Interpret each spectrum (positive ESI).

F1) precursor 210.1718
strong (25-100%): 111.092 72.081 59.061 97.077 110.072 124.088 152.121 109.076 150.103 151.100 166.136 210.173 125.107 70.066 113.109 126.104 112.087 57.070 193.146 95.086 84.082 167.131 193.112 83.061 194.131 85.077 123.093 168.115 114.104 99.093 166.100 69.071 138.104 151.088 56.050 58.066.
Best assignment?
Mass differences fit NH3 to 193.146. Fragments with one fitting formula: 125.107 C7H13N2+, 111.092 C6H11N2+, 109.076 C6H9N2+, 97.077 C5H9N2+, 59.061 C2H7N2+. Tentative formulas, best first: C10H20N5+ (score 0.25, explains 71%). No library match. Eluted at 311 s.

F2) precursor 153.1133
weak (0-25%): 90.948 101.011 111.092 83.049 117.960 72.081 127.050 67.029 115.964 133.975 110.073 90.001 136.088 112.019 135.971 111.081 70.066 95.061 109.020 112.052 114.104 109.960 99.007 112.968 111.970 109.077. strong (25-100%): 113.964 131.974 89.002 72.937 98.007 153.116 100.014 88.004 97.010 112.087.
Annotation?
Best ion formula, uncertain: C7H13N4+. Some main peaks are unassigned, so the spectrum may be mixed. Eluted at 312 s.

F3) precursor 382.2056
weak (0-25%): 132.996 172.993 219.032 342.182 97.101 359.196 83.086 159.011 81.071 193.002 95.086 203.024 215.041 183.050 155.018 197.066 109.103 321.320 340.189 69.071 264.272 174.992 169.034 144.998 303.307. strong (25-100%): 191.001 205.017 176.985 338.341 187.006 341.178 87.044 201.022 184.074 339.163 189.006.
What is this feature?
Fragments with one fitting formula: 97.101 C7H13+, 95.086 C7H11+, 87.044 C4H7O2+, 83.086 C6H11+, 81.071 C6H9+. No confident formula. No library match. Eluted at 343 s.

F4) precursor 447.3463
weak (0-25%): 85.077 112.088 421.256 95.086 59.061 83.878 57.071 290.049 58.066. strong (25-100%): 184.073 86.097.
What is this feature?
Fragments with one fitting formula: 95.086 C7H11+, 86.097 C5H12N+, 85.077 C4H9N2+, 59.061 C2H7N2+, 57.071 C4H9+. No confident formula. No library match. Eluted at 465 s.

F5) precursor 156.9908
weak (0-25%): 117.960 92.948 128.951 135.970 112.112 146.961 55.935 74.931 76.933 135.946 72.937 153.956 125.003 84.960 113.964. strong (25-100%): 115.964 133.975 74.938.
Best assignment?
Likely inorganic or metal-containing ion. Estimated probability 0.80. Eluted at 469 s.

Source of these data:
Source: Mus musculus
Acquired on: Q-Exactive
Preparation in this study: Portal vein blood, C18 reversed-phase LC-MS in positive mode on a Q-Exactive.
Time: 8 weeks
Method: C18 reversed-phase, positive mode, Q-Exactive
Genotype: LDLR knockout
Material: portal vein blood
Medium: high-fat diet
Treatment: air (control)
Latitude and longitude as deposited: 32.84 N, 117.26 W
Project: Mouse Blood Metabolites
